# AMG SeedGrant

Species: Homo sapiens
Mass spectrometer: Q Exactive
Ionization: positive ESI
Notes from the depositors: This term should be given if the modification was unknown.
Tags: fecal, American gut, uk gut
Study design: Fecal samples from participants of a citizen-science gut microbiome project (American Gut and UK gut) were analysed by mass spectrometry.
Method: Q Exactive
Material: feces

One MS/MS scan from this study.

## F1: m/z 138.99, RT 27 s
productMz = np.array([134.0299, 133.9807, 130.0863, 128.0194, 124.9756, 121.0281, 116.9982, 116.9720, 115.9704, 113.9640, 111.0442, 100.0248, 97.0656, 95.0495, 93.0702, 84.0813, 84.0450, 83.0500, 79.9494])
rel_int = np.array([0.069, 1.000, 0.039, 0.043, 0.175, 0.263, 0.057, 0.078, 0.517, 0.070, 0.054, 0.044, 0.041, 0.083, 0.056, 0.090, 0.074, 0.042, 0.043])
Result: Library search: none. No confident formula.
